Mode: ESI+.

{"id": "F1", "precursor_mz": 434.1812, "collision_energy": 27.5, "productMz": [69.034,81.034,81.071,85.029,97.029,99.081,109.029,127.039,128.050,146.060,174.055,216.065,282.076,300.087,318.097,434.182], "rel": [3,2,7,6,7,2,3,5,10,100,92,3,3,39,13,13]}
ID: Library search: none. Ranked ion formulas (unconfirmed): C22H28NO8+, score 0.89. Assuming C22H28NO8+: main product ions: 318.097 C16H16NO6+, 300.087 C16H14NO5+, 174.055 C10H8NO2+, 127.039 C6H7O3+, 97.029 C5H5O2+, 85.029 C4H5O2+, 81.071 C6H9+.

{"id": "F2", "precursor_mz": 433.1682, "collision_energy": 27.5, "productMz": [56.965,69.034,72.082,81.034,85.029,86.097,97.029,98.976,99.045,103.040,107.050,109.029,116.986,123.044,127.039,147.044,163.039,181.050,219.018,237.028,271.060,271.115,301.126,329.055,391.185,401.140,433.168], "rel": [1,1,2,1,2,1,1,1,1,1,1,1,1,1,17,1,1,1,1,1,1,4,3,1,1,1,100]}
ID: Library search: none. No formula scored well. Losses from the precursor: C5H8O4 to 301.126, C6H10O5 to 271.115. Small ions: 127.039 C6H7O3+, 97.029 C5H5O2+, 85.029 C4H5O2+, 72.082 C4H10N+.

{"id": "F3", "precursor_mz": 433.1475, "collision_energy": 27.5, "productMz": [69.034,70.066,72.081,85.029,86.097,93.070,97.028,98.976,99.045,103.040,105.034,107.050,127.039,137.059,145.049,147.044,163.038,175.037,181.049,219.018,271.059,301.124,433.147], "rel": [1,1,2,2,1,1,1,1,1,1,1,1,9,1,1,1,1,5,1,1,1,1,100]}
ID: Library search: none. No formula scored well. Small ions: 127.039 C6H7O3+, 107.050 C7H7O+, 103.040 C4H7O3+, 99.045 C5H7O2+, 97.028 C5H5O2+, 93.070 C7H9+, 86.097 C5H12N+, 85.029 C4H5O2+, 72.081 C4H10N+, 70.066 C4H8N+, 69.034 C4H5O+.

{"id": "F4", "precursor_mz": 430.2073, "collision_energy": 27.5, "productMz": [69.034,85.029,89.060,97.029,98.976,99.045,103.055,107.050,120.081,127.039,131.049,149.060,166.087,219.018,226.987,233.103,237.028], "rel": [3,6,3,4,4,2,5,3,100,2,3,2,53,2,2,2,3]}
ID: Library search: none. Ranked ion formulas (unconfirmed): C20H32NO9+, score 0.74. Top candidate: [M+NH4]+ of C20H28O9. Assuming C20H32NO9+: main product ions: 166.087 C9H12NO2+, 103.055 C8H7+, 85.029 C4H5O2+.

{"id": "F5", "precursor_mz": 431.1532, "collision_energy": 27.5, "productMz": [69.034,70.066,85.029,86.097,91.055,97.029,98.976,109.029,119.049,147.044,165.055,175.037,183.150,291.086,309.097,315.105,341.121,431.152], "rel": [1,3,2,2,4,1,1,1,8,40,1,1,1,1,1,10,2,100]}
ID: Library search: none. No formula scored well. Small ions: 91.055 C7H7+, 86.097 C5H12N+, 70.066 C4H8N+.

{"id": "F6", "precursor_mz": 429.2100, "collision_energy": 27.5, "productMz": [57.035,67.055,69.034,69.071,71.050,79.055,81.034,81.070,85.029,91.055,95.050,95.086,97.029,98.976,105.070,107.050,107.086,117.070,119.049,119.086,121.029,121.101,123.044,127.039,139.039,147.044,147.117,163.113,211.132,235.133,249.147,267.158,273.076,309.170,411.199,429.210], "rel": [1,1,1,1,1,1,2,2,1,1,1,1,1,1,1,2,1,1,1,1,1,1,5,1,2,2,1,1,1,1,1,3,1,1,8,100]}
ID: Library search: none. Ranked ion formulas (unconfirmed): C19H34NaO9+, score 0.82. Top candidate: [M+Na]+ of C19H34O9. Assuming C19H34NaO9+: main product ions: 411.199 C19H32NaO8+, 309.170 C17H25O5+, 267.158 C13H24NaO4+, 249.147 C13H22NaO3+, 235.133 C14H19O3+, 211.132 C12H19O3+, 163.113 C11H15O+, 147.117 C11H15+, 147.044 C9H7O2+, 139.039 C7H7O3+, 127.039 C6H7O3+, 123.044 C7H7O2+, 121.101 C9H13+, 121.029 C7H5O2+, 119.086 C9H11+, 119.049 C8H7O+, 117.070 C9H9+, 107.086 C8H11+, 107.050 C7H7O+, 105.070 C8H9+, 97.029 C5H5O2+, 95.086 C7H11+, 95.050 C6H7O+, 91.055 C7H7+, 85.029 C4H5O2+, 81.070 C6H9+, 81.034 C5H5O+, 79.055 C6H7+, 71.050 C4H7O+, 69.071 C5H9+, 69.034 C4H5O+, 67.055 C5H7+, 57.035 C3H5O+. Losses from the precursor: H2O to 411.199, C6H10O5 to 267.158, C6H12O6 to 249.147.

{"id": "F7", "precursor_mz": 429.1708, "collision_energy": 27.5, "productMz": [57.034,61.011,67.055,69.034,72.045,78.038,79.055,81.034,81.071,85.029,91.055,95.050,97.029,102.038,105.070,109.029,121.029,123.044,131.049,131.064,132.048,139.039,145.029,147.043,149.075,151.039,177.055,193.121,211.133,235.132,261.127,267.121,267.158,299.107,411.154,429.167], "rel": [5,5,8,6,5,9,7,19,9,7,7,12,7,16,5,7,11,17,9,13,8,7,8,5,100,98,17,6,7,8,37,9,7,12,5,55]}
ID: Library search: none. No formula scored well. Small ions: 139.039 C7H7O3+, 123.044 C7H7O2+, 109.029 C6H5O2+, 105.070 C8H9+, 97.029 C5H5O2+, 95.050 C6H7O+, 91.055 C7H7+, 85.029 C4H5O2+, 81.071 C6H9+, 81.034 C5H5O+, 79.055 C6H7+, 72.045 C3H6NO+, 69.034 C4H5O+, 67.055 C5H7+, 57.034 C3H5O+.

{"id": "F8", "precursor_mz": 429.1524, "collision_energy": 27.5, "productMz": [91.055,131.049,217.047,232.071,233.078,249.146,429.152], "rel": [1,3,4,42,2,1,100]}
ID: Tentatively COc1cc(C(O)C(CO)Oc2c(OC)cc(C=CCO)cc2OC)ccc1O (C21H26O8, [M+Na]+). Estimated probability 0.58.
Peak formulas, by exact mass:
  131.049 = C9H7O+
  217.047 = C10H10NaO4+
  232.071 = C11H13NaO4+•
  233.078 = C11H14NaO4+
  429.152 = precursor
Candidates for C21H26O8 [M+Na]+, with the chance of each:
  COc1cc(C(O)C(CO)Oc2c(OC)cc(C=CCO)cc2OC)ccc1O 0.58
  COc1ccc(C(O)C(CO)Oc2c(OC)cc(C=CCO)cc2OC)cc1O 0.04
  something else 0.38

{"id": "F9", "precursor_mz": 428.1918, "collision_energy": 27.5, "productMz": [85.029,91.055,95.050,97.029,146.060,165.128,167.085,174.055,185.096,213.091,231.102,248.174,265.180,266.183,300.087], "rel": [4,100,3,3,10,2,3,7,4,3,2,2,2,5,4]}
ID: Ion formula probably C20H30NO9+. Estimated probability 0.59.
Peak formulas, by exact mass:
  85.029 = C4H5O2+
  91.055 = C7H7+
  146.060 = C9H8NO+
  174.055 = C10H8NO2+

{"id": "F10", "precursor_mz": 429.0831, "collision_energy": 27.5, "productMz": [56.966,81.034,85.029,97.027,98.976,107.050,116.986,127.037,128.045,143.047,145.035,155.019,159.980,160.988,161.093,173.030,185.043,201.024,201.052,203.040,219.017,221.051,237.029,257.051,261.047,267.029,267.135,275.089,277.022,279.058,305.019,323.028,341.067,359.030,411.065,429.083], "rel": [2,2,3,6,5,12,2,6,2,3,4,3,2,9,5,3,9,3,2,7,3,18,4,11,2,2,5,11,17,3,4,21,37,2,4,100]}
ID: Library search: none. No formula scored well. Small ions: 161.093 C6H13N2O3+, 107.050 C7H7O+, 85.029 C4H5O2+, 81.034 C5H5O+.

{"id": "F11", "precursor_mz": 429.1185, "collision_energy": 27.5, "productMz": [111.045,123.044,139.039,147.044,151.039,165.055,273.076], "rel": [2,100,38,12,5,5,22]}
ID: Ion formula probably C22H21O9+. Estimated probability 0.79.
Peak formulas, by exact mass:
  123.044 = C7H7O2+
  139.039 = C7H7O3+
  147.044 = C9H7O2+
  151.039 = C8H7O3+
  165.055 = C9H9O3+
  273.076 = C15H13O5+

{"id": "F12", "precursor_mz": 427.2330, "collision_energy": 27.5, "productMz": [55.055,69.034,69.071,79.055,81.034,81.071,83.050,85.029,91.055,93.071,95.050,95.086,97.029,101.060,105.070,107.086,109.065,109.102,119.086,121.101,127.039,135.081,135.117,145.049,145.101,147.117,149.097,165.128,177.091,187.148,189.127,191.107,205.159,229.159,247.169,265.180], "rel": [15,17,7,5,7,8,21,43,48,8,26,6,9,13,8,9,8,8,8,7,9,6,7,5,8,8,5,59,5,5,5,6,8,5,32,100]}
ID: C22H35O8+; most likely C22H34O8 as [M+H]+. No structure assigned. Estimated probability 0.75.
Peak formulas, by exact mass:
  55.055 = C4H7+
  69.034 = C4H5O+
  69.071 = C5H9+
  79.055 = C6H7+
  81.034 = C5H5O+
  81.071 = C6H9+
  83.050 = C5H7O+
  85.029 = C4H5O2+
  91.055 = C7H7+
  93.071 = C7H9+
  95.050 = C6H7O+
  95.086 = C7H11+
  97.029 = C5H5O2+
  101.060 = C5H9O2+
  105.070 = C8H9+
  107.086 = C8H11+
  109.065 = C7H9O+
  109.102 = C8H13+
  119.086 = C9H11+
  121.101 = C9H13+
  127.039 = C6H7O3+
  135.081 = C9H11O+
  135.117 = C10H15+
  145.049 = C6H9O4+
  145.101 = C11H13+
  147.117 = C11H15+
  149.097 = C10H13O+
  165.128 = C11H17O+
  177.091 = C11H13O2+
  187.148 = C14H19+
  189.127 = C13H17O+
  191.107 = C12H15O2+
  205.159 = C14H21O+
  229.159 = C16H21O+
  247.169 = C16H23O2+
  265.180 = C16H25O3+

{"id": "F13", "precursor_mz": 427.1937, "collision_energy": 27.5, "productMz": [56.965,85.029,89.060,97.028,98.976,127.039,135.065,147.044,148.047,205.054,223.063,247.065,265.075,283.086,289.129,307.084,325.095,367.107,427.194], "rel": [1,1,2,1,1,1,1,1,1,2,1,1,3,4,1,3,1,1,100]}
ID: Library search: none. No formula scored well. Small ions: 127.039 C6H7O3+, 89.060 C4H9O2+, 85.029 C4H5O2+. Commonly read as 89.060 (polyethylene glycol unit), though other structures fit.

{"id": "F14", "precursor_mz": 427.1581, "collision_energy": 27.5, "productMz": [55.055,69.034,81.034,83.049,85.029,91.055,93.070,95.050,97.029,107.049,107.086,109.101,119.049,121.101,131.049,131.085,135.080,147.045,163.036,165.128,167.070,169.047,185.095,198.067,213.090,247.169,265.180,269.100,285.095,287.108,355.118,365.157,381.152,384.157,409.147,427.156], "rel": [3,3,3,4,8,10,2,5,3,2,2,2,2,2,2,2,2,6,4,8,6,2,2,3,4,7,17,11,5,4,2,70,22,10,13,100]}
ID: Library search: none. Ranked ion formulas (unconfirmed): C18H28NaO10+, score 0.66. Top candidate: [M+Na]+ of C18H28O10. Assuming C18H28NaO10+: fragments: 409.147 C18H26NaO9+, 381.152 C17H26NaO8+, 365.157 C17H26NaO7+, 285.095 C11H18NaO7+, 269.100 C11H18NaO6+, 265.180 C16H25O3+, 247.169 C16H23O2+, 167.070 C9H11O3+, 165.128 C11H17O+, 163.036 C7H8NaO3+, 147.045 C9H7O2+, 95.050 C6H7O+, 91.055 C7H7+, 85.029 C4H5O2+, 83.049 C5H7O+, 81.034 C5H5O+. Losses from the precursor: H2O to 409.147, CH2O2 to 381.152.

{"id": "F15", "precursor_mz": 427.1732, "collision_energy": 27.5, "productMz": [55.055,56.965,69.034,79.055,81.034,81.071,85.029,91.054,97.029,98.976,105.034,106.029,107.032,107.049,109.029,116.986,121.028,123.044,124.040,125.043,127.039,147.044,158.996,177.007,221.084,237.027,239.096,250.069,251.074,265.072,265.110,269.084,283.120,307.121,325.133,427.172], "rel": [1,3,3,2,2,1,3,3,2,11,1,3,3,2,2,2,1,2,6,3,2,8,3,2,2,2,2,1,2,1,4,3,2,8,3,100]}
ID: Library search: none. No formula scored well. Small ions: 124.040 C6H6NO2+, 109.029 C6H5O2+, 107.049 C7H7O+, 97.029 C5H5O2+, 91.054 C7H7+, 85.029 C4H5O2+, 81.071 C6H9+, 81.034 C5H5O+, 79.055 C6H7+, 69.034 C4H5O+. Commonly read as 91.054 (benzyl or tropylium), though other structures fit.

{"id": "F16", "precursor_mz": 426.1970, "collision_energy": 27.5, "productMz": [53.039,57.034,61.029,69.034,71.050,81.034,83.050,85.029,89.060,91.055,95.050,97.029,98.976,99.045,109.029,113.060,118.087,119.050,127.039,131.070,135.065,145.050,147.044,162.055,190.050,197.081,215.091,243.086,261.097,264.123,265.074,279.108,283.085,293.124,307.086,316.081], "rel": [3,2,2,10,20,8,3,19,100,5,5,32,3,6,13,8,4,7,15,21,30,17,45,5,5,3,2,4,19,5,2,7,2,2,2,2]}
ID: Ion formula probably C17H32NO11+. Estimated probability 0.84.
Peak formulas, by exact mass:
  69.034 = C4H5O+
  71.050 = C4H7O+
  81.034 = C5H5O+
  85.029 = C4H5O2+
  89.060 = C4H9O2+
  91.055 = C7H7+
  95.050 = C6H7O+
  97.029 = C5H5O2+
  99.045 = C5H7O2+
  109.029 = C6H5O2+
  113.060 = C6H9O2+
  119.050 = C8H7O+
  127.039 = C6H7O3+
  131.070 = C6H11O3+
  135.065 = C5H11O4+
  145.050 = C6H9O4+
  147.044 = C9H7O2+
  162.055 = C9H8NO2+
  190.050 = C10H8NO3+
  261.097 = C11H17O7+
  264.123 = C14H18NO4+
  279.108 = C11H19O8+

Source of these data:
Organism listed for the study: Salix chienii
Instrument: Q Exactive
Title: Reference metabolome of Salix chienii, several tissues, redundant spectra removed
